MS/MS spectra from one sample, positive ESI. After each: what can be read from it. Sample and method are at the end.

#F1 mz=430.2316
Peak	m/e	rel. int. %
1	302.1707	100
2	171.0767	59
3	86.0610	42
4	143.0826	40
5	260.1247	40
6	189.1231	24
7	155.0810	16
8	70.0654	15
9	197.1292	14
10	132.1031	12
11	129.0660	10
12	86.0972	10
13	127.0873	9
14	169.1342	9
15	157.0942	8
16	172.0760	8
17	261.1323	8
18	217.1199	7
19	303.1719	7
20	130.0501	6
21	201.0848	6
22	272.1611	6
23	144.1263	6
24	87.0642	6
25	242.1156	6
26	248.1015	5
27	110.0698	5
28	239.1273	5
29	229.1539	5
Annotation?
C18H32N5O7+; most likely C18H31N5O7 as [M+H]+. No structure assigned. Class: Carboxylic acids and derivatives. This scan alone may not settle the call. Retention 102 s.
Candidates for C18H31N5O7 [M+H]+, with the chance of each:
  8% CC(C)CC(NC(=O)CN)C(=O)N1CC(O)CC1C(=O)NCC(=O)NC(C)C(=O)O (in silico)
  3% CCC(C)C(NC(=O)CN)C(=O)N1CC(O)CC1C(=O)NCC(=O)NC(C)C(=O)O (in silico)
  89% other
Peak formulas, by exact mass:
  70.0654 = C4H8N+
  86.0610 = C4H8NO+
  86.0972 = C5H12N+
  127.0873 = C6H11N2O+
  129.0660 = C5H9N2O2+
  130.0501 = C5H8NO3+
  132.1031 = C6H14NO2+
  143.0826 = C6H11N2O2+
  155.0810 = C5H9N5O+•
  169.1342 = C9H17N2O+
  171.0767 = C7H11N2O3+
  172.0760 = C11H10NO+
  197.1292 = C10H17N2O2+
  217.1199 = C9H17N2O4+
  242.1156 = C10H16N3O4+
  248.1015 = C7H14N5O5+
  260.1247 = C10H18N3O5+
  272.1611 = C12H22N3O4+
  302.1707 = C8H24N5O7+

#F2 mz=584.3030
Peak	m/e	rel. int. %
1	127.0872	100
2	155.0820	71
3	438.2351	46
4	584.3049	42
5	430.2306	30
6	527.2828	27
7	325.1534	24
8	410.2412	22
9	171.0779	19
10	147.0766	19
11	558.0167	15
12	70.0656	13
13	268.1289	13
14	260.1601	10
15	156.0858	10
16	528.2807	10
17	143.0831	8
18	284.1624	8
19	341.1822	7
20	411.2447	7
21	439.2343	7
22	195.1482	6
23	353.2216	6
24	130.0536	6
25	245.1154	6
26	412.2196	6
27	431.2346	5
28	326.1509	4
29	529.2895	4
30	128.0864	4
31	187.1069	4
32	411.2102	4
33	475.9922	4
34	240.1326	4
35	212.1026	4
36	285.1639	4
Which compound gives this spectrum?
C25H42N7O9+; most likely C25H41N7O9 as [M+H]+. No structure assigned. Retention 104 s.
Peak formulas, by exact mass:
  70.0656 = C4H8N+
  127.0872 = C6H11N2O+
  143.0831 = C6H11N2O2+
  147.0766 = C5H11N2O3+
  155.0820 = C7H11N2O2+
  171.0779 = C7H11N2O3+
  527.2828 = C23H39N6O8+
  528.2807 = C22H38N7O8+
  584.3049 = C25H42N7O9+ (precursor)

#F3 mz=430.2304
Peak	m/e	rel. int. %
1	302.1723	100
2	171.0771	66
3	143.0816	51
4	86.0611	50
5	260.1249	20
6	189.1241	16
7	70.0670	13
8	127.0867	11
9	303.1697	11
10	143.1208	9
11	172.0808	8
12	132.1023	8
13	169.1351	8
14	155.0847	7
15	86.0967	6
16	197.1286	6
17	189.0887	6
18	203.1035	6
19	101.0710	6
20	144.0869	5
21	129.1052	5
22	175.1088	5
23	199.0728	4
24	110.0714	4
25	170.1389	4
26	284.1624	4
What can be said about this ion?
C18H32N5O7+; most likely C18H31N5O7 as [M+H]+. No structure assigned. Class: Carboxylic acids and derivatives. This scan alone may not settle the call. Retention 104 s.
Candidates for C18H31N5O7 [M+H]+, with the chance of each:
  8% CC(C)CC(NC(=O)CN)C(=O)N1CC(O)CC1C(=O)NCC(=O)NC(C)C(=O)O (in silico)
  3% CCC(C)C(NC(=O)CN)C(=O)N1CC(O)CC1C(=O)NCC(=O)NC(C)C(=O)O (in silico)
  89% other
Peak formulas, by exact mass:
  86.0611 = C4H8NO+
  86.0967 = C5H12N+
  101.0710 = C4H9N2O+
  110.0714 = C5H8N3+
  127.0867 = C6H11N2O+
  132.1023 = C6H14NO2+
  143.0816 = C6H11N2O2+
  169.1351 = C9H17N2O+
  171.0771 = C7H11N2O3+
  175.1088 = C7H15N2O3+
  189.0887 = C7H13N2O4+
  189.1241 = C8H17N2O3+
  197.1286 = C10H17N2O2+
  199.0728 = C8H11N2O4+
  203.1035 = C8H15N2O4+
  260.1249 = C10H18N3O5+
  302.1723 = C13H24N3O5+

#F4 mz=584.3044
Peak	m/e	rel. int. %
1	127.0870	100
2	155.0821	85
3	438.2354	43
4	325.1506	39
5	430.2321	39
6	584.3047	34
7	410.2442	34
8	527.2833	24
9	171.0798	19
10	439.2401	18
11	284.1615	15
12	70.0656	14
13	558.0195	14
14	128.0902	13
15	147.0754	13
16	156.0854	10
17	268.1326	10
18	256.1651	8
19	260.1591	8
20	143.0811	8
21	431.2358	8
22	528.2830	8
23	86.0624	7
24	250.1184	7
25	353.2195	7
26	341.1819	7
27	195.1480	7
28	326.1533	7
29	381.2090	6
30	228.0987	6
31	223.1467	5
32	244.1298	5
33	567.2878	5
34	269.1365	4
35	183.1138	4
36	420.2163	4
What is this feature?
C25H42N7O9+; most likely C25H41N7O9 as [M+H]+. No structure assigned. Retention 108 s.
Peak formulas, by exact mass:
  70.0656 = C4H8N+
  127.0870 = C6H11N2O+
  155.0821 = C7H11N2O2+
  171.0798 = C10H9N3+•
  183.1138 = C9H15N2O2+
  223.1467 = C12H19N2O2+
  228.0987 = C9H14N3O4+
  244.1298 = C10H18N3O4+
  430.2321 = C18H32N5O7+
  527.2833 = C23H39N6O8+
  528.2830 = C22H38N7O8+
  584.3047 = C25H42N7O9+ (precursor)

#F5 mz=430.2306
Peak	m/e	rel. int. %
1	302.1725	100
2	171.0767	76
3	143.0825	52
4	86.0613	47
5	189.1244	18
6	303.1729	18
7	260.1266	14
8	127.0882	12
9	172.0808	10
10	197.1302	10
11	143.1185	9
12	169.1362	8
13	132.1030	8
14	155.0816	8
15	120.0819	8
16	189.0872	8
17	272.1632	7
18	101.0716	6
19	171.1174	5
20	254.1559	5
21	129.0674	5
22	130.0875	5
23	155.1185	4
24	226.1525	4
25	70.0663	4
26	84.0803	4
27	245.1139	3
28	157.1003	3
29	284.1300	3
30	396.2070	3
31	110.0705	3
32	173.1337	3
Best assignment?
C18H32N5O7+; most likely C18H31N5O7 as [M+H]+. No structure assigned. This scan alone may not settle the call. Retention 108 s.
Peak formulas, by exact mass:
  70.0663 = C4H8N+
  86.0613 = C4H8NO+
  101.0716 = C4H9N2O+
  120.0819 = C8H10N+
  127.0882 = C6H11N2O+
  129.0674 = C5H9N2O2+
  130.0875 = C6H12NO2+
  132.1030 = C6H14NO2+
  143.0825 = C6H11N2O2+
  143.1185 = C7H15N2O+
  155.0816 = C7H11N2O2+
  155.1185 = C8H15N2O+
  171.0767 = C7H11N2O3+
  171.1174 = C13H15+
  189.0872 = C7H13N2O4+
  189.1244 = C8H17N2O3+
  197.1302 = C10H17N2O2+
  226.1525 = C6H20N5O4+
  260.1266 = C10H18N3O5+
  272.1632 = C12H22N3O4+
  302.1725 = C13H24N3O5+

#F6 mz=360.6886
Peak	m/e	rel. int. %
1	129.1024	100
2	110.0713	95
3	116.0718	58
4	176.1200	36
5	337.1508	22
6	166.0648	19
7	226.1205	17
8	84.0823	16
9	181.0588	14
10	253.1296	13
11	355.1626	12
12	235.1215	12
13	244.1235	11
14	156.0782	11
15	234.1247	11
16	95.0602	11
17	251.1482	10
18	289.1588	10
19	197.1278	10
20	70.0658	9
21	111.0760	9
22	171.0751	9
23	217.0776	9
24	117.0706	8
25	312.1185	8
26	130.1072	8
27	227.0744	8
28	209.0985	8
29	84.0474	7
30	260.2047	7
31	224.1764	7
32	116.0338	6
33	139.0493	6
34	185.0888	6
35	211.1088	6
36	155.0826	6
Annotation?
By mass alone: 117.0706 C9H9+, 116.0718 C5H10NO2+, 116.0338 C4H6NO3+, 110.0713 C5H8N3+, 84.0823 C5H10N+, 70.0658 C4H8N+. Often a marker: 110.0713 (histidine immonium), 84.0823 (lysine or pipecolate immonium); isomers are possible. Retention 108 s.

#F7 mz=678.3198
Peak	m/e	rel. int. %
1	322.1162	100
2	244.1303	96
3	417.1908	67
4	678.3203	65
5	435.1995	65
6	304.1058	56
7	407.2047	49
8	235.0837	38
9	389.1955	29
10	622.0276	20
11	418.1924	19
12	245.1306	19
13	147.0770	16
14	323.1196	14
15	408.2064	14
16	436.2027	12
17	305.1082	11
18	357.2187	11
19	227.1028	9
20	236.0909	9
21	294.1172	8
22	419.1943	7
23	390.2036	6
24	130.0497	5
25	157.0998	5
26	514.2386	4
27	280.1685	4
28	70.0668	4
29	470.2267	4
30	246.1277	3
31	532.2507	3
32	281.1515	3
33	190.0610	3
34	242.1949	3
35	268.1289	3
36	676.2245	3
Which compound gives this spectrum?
Ion formula probably C29H44N9O10+. Retention 110 s.
Peak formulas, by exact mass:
  147.0770 = C5H11N2O3+
  236.0909 = C8H10N7O2+
  245.1306 = C14H17N2O2+
  294.1172 = C7H16N7O6+
  514.2386 = C19H32N9O8+
  678.3203 = C29H44N9O10+ (precursor)

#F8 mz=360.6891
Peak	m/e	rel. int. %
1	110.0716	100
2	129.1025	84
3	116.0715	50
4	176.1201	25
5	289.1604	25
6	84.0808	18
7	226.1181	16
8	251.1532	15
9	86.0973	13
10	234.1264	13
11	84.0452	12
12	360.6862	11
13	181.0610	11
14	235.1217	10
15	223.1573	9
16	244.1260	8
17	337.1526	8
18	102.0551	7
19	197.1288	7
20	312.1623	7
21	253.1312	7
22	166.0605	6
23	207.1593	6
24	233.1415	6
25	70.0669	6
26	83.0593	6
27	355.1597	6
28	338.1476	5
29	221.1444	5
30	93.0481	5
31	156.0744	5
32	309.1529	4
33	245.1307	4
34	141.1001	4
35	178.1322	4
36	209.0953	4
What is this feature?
By mass alone: 116.0715 C5H10NO2+, 102.0551 C4H8NO2+, 86.0973 C5H12N+, 84.0808 C5H10N+, 84.0452 C4H6NO+. Often a marker: 84.0808 (lysine or pipecolate immonium); isomers are possible. Retention 111 s.

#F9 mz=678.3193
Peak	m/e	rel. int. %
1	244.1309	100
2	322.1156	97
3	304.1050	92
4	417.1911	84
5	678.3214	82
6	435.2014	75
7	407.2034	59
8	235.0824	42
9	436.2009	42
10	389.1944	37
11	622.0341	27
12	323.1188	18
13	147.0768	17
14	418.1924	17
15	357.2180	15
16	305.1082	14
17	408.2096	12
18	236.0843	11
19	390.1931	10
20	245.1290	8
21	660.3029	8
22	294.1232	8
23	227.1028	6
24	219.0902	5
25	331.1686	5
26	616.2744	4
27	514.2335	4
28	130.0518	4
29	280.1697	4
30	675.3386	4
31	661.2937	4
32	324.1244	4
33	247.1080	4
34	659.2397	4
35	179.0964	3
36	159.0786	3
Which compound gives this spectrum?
Ion formula probably C29H44N9O10+. Retention 112 s.
Peak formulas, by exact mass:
  130.0518 = C5H8NO3+
  147.0768 = C5H11N2O3+
  245.1290 = C14H17N2O2+
  616.2744 = C28H38N7O9+
  678.3214 = C29H44N9O10+ (precursor)

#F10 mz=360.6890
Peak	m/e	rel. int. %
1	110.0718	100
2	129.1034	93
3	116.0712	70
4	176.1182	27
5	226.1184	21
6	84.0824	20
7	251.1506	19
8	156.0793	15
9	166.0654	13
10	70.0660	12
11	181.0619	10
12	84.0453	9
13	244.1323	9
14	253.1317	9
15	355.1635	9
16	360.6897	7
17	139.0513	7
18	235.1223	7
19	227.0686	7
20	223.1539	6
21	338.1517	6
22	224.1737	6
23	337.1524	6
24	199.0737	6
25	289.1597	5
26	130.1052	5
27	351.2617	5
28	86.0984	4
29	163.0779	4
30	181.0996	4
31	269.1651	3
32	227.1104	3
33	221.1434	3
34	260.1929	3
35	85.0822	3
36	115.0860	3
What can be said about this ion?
By mass alone: 116.0712 C5H10NO2+, 84.0824 C5H10N+, 84.0453 C4H6NO+, 70.0660 C4H8N+. Often a marker: 84.0824 (lysine or pipecolate immonium); isomers are possible. Retention 113 s.

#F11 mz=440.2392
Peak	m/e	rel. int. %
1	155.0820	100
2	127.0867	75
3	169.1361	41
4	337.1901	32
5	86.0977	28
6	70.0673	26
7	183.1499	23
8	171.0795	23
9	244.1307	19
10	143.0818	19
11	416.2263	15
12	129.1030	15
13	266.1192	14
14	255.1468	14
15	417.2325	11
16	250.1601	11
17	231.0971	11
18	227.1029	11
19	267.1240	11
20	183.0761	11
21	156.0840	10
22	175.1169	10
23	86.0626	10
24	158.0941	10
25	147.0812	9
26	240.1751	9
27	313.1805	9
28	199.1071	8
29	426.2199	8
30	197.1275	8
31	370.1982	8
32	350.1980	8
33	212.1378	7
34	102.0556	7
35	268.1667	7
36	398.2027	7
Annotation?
By mass alone: 143.0818 C6H11N2O2+, 102.0556 C4H8NO2+, 86.0977 C5H12N+. Often a marker: 86.0977 (leucine or isoleucine immonium); isomers are possible. Retention 115 s.

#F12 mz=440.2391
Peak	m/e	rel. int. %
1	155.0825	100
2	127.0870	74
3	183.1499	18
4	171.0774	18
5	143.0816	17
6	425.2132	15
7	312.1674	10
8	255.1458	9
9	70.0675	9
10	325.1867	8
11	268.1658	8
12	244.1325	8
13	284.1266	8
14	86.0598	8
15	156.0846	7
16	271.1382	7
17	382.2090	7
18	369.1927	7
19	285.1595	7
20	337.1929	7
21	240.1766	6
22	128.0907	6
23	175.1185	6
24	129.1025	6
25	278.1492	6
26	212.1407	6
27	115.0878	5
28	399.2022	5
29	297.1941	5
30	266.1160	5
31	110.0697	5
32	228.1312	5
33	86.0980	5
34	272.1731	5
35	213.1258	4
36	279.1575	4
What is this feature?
By mass alone: 115.0878 C5H11N2O+, 86.0598 C4H8NO+. Retention 119 s.

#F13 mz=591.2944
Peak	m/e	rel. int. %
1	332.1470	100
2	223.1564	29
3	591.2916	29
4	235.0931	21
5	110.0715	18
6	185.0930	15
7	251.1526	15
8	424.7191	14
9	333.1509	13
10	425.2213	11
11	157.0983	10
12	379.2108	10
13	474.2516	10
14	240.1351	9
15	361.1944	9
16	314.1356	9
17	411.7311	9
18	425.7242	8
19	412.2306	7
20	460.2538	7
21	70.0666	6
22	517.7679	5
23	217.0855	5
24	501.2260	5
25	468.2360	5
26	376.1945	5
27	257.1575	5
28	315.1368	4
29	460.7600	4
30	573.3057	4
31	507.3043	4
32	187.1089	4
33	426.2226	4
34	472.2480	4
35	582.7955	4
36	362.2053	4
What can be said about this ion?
By mass alone: 110.0715 C5H8N3+, 70.0666 C4H8N+. Often a marker: 110.0715 (histidine immonium); isomers are possible. Retention 119 s.

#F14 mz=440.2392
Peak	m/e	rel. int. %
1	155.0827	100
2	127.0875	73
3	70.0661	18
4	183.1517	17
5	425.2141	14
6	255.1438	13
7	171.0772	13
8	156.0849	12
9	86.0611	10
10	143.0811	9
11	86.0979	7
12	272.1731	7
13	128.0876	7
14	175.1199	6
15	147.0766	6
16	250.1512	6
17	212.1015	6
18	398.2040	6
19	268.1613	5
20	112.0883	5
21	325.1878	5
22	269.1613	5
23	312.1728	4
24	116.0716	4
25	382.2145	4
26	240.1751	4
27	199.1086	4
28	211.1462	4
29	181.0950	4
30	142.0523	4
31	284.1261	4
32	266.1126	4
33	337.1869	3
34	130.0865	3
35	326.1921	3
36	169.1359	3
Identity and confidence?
By mass alone: 171.0772 C7H11N2O3+, 147.0766 C5H11N2O3+, 86.0979 C5H12N+, 86.0611 C4H8NO+, 70.0661 C4H8N+. Often a marker: 70.0661 (proline immonium); isomers are possible. Retention 121 s.

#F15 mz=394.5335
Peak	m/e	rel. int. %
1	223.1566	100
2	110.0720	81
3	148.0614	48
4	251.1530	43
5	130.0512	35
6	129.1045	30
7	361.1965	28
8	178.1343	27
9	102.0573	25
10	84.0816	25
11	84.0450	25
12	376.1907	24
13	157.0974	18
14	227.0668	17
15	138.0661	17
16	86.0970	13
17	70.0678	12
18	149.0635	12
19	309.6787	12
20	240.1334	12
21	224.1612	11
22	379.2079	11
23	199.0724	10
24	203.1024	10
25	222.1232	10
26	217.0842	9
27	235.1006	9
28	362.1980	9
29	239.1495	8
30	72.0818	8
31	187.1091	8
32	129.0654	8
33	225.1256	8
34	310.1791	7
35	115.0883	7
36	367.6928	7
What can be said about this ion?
By mass alone: 130.0512 C5H8NO3+, 115.0883 C5H11N2O+, 86.0970 C5H12N+, 84.0816 C5H10N+, 84.0450 C4H6NO+, 72.0818 C4H10N+. Often a marker: 84.0816 (lysine or pipecolate immonium), 84.0450 (glutamate or glutamine fragment); isomers are possible. Retention 121 s.

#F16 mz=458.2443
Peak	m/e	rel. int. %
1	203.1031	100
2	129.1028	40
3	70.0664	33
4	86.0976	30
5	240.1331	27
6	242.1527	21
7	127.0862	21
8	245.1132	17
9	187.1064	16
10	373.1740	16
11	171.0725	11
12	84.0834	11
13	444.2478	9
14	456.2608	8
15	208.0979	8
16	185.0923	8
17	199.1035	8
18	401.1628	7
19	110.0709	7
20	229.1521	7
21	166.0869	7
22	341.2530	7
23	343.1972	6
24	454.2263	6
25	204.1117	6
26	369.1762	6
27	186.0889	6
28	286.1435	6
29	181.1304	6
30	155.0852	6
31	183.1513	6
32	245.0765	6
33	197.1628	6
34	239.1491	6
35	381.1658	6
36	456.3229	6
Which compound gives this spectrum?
By mass alone: 86.0976 C5H12N+, 70.0664 C4H8N+. Often a marker: 86.0976 (leucine or isoleucine immonium), 70.0664 (proline immonium); isomers are possible. Retention 122 s.

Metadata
Species: Bifidobacterium longum subsp. infantis
Mass spectrometer: impact HD
Study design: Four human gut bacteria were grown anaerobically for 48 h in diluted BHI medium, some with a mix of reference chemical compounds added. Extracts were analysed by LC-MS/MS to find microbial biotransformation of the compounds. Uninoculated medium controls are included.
Preparation in this study: Anaerobic culture in diluted BHI, 48 h; extraction with 50% methanol-water; UltiMate 3000 UPLC, Kinetex C18 column (50x2.1 mm, 1.7 um), Bruker Maxis Impact Q-TOF, ESI positive mode.
Sample: material: bacterial culture; setting: anaerobic; strain: ATCC 15697; time: 48 h; extract: methanol-water (1:1); treatment: reference chemical compound mix; medium: diluted BHI
Project: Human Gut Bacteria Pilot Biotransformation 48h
